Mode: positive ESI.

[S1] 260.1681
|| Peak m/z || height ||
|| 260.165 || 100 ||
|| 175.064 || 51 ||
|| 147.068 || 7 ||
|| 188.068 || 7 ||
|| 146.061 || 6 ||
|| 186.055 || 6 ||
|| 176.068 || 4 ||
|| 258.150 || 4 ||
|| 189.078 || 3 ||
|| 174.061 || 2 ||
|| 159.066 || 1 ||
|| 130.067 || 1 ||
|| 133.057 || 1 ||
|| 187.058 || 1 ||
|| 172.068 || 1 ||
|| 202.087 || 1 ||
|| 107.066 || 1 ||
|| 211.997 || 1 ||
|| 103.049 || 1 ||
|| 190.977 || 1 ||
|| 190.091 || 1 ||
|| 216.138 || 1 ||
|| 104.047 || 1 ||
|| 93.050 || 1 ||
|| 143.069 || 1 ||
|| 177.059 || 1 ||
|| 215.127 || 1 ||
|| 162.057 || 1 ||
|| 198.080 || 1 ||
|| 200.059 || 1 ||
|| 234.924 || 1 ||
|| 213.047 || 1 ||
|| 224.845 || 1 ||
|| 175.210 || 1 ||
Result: Likely formula C16H21NO2 ([M+H]+, ion C16H22NO2+). Confidence 0.77. Retention time: 4.8 min.
Possible structures for C16H21NO2 [M+H]+ (probability): 0.25 2-heptyl-3-hydroxy-4(1H)-Quinolone, CCCCCCCc1nc2ccccc2c(O)c1O; 0.75 other
Peak formulas, by exact mass: 260.165 = C16H22NO2+ (precursor); 146.061 = C9H8NO+

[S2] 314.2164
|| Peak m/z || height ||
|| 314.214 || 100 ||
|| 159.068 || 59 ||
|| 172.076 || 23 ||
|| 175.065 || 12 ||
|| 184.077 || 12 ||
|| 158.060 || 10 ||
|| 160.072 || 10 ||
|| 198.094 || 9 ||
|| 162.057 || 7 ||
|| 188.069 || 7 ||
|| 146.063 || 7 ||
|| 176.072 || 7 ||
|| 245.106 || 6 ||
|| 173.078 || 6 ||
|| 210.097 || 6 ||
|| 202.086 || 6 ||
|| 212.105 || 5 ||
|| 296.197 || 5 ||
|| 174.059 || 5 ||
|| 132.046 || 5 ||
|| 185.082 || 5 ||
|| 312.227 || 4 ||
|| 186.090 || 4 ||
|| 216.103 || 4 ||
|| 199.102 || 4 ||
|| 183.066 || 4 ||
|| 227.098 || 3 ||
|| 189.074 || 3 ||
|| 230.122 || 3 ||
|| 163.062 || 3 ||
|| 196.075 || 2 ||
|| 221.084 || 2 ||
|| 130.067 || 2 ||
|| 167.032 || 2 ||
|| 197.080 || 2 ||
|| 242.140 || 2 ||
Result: Likely formula C20H27NO2 ([M+H]+, ion C20H28NO2+). Confidence 0.75. Retention time: 4.8 min.
Peak formulas, by exact mass: 314.214 = C20H28NO2+ (precursor); 216.103 = C13H14NO2+; 212.105 = C14H14NO+; 202.086 = C12H12NO2+; 198.094 = C13H12NO+; 188.069 = C11H10NO2+; 186.090 = C12H12NO+; 184.077 = C12H10NO+; 176.072 = C10H10NO2+; 172.076 = C11H10NO+; 162.057 = C9H8NO2+; 158.060 = C10H8NO+; 132.046 = C8H6NO+

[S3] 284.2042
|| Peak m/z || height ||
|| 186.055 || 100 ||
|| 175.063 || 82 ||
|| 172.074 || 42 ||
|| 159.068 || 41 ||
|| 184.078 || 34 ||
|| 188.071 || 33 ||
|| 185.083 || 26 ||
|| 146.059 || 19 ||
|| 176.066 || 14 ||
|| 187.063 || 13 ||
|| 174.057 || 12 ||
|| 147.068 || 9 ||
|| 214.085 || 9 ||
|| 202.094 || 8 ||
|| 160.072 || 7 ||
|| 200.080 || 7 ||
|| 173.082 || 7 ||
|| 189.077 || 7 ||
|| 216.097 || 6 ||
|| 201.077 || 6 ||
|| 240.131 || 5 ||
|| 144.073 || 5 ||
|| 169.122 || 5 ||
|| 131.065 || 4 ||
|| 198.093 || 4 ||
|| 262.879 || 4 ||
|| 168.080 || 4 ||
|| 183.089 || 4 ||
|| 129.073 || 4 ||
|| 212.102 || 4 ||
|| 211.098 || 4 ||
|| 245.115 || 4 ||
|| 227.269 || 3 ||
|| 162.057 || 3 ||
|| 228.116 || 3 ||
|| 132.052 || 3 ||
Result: Likely formula C19H25NO ([M+H]+, ion C19H26NO+). Much of the strong signal is not assigned to this ion. Retention time: 4.8 min.

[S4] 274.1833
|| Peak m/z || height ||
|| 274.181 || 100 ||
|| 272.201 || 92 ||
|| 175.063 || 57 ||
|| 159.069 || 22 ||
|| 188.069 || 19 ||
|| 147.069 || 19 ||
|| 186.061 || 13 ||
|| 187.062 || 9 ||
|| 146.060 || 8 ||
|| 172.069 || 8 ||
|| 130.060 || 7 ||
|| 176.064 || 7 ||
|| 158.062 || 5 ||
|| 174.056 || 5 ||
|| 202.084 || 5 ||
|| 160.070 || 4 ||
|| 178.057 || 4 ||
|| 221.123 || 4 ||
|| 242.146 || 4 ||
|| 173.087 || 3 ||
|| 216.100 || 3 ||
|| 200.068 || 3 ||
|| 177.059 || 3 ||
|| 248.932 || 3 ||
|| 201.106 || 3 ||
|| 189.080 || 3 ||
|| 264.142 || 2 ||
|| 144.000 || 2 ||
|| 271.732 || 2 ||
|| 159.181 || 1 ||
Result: Likely formula C17H23NO2 ([M+H]+, ion C17H24NO2+). Likely class: Quinolines and derivatives. Confidence 0.96. Retention time: 4.8 min.
Possible structures for C17H23NO2 [M+H]+ (probability): 0.11 1-hydroxy-2-octylquinolin-4-one, CCCCCCCCc1cc(=O)c2ccccc2n1O; 0.11 3-hydroxy-2-octyl-1H-quinolin-4-one, CCCCCCCCc1nc2ccccc2c(O)c1O (in silico); 0.07 2-heptyl-1-methoxy-4(1H)-quinolinone, CCCCCCCc1cc(=O)c2ccccc2n1OC; 0.03 CCCCCCCc1[nH]c2ccccc2c(=O)c1OC (in silico); 0.68 other
Peak formulas, by exact mass: 274.181 = C17H24NO2+ (precursor); 202.084 = C12H12NO2+; 188.069 = C11H10NO2+; 174.056 = C10H8NO2+; 146.060 = C9H8NO+

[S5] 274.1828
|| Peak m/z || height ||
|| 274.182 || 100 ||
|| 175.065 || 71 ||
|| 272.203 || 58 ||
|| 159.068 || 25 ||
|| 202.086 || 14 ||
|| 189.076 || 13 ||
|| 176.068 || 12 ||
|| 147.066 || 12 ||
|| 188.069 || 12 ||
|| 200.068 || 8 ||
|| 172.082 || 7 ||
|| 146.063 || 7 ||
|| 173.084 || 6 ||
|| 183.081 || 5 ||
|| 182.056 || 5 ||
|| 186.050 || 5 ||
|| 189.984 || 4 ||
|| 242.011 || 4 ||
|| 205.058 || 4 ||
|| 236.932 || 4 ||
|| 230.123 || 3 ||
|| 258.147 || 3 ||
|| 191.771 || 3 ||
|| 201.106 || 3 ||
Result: Likely formula C17H23NO2 ([M+H]+, ion C17H24NO2+). Retention time: 4.9 min.

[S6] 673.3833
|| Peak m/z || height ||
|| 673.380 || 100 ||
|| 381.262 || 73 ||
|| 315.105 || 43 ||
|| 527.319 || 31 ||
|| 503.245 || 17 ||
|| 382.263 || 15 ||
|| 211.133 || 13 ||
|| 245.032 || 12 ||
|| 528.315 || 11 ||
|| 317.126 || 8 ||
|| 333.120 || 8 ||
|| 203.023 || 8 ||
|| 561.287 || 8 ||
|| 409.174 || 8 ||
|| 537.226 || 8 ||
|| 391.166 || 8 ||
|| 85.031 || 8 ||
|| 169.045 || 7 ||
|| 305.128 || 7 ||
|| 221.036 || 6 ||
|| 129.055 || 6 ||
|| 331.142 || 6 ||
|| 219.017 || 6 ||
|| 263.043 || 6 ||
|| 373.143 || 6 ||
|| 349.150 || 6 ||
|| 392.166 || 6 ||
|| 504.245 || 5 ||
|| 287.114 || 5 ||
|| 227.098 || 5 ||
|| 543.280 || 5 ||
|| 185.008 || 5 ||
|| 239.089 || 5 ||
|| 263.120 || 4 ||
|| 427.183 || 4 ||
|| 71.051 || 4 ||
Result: Tentatively Rha-Rha-C10-C10, CCCCCCCC(CC(=O)O)OC(=O)CC(CCCCCCC)OC1OC(C)C(O)C(O)C1OC1OC(C)C(O)C(O)C1O or a related isomer (C32H58O13, [M+Na]+). Likely class: Fatty Acyls. Confidence 0.61. Retention time: 4.9 min.
Possible structures for C32H58O13 [M+Na]+ (probability): 0.61 Rha-Rha-C10-C10, CCCCCCCC(CC(=O)O)OC(=O)CC(CCCCCCC)OC1OC(C)C(O)C(O)C1OC1OC(C)C(O)C(O)C1O; 0.06 CCCCCCCC(CC(=O)O)OC(=O)CC(CCCCCCC)OC1OC(C)C(O)C(OC2OC(C)C(O)C(O)C2O)C1O; 0.05 CCCCCCCC(CC(=O)O)OC(=O)CC(CCCCCCC)OC1(OC2OC(C)C(O)C(O)C2O)COC(C)C(O)C1O; 0.04 CCCCCC(C)C(CC(=O)O)OC(=O)CC(OC1OC(C)C(O)C(O)C1OC1OC(C)C(O)C(O)C1O)C(C)CCCCC; 0.24 other
Peak formulas, by exact mass: 673.380 = C32H58NaO13+ (precursor); 543.280 = C25H44NaO11+; 527.319 = C26H48NaO9+; 409.174 = C17H29O11+; 373.143 = C15H26NaO9+; 333.120 = C14H21O9+; 317.126 = C14H21O8+; 287.114 = C13H19O7+; 263.043 = C9H11O9+; 185.008 = C7H5O6+; 129.055 = C6H9O3+; 71.051 = C4H7O+

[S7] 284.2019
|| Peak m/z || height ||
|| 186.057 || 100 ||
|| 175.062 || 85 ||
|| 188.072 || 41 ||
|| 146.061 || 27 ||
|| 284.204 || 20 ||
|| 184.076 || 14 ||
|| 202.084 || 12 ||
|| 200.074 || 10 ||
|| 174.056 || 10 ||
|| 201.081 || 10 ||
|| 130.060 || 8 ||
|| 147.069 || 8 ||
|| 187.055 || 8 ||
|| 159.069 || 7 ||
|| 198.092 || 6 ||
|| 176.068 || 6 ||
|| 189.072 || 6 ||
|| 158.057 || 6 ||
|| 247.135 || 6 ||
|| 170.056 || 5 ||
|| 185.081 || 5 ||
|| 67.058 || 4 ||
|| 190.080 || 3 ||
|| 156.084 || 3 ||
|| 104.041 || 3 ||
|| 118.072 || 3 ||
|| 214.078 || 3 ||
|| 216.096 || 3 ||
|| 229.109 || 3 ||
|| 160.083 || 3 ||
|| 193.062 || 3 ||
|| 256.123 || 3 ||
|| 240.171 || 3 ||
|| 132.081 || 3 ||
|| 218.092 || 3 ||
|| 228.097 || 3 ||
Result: Likely calcium adduct ion: CaC13H30N3O+. Confidence 0.91. Retention time: 4.9 min.

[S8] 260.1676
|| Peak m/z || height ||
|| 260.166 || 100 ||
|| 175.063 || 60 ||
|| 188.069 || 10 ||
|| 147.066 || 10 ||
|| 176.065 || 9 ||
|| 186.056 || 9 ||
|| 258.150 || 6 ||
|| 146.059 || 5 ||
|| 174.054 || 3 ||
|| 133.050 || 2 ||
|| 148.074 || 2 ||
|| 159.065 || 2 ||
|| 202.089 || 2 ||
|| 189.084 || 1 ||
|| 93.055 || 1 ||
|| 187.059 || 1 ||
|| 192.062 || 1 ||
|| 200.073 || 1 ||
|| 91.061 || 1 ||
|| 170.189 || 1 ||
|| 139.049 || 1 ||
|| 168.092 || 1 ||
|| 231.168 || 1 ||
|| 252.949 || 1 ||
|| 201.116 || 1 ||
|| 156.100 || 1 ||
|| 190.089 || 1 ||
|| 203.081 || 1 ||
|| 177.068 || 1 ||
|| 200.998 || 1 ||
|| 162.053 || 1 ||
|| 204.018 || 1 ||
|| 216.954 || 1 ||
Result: Likely formula C16H21NO2 ([M+H]+, ion C16H22NO2+). Confidence 0.78. Retention time: 4.8 min.
Possible structures for C16H21NO2 [M+H]+ (probability): 0.38 2-heptyl-3-hydroxy-4(1H)-Quinolone, CCCCCCCc1nc2ccccc2c(O)c1O; 0.62 other
Peak formulas, by exact mass: 260.166 = C16H22NO2+ (precursor); 188.069 = C11H10NO2+; 174.054 = C10H8NO2+; 146.059 = C9H8NO+

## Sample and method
Organism or sample type: Pseudomonas aeruginosa
MS platform: microTOF LC
Preparation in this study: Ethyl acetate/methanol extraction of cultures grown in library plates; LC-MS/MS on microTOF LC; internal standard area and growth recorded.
Strain: PA14
Extract: ethyl acetate/methanol
Genotype: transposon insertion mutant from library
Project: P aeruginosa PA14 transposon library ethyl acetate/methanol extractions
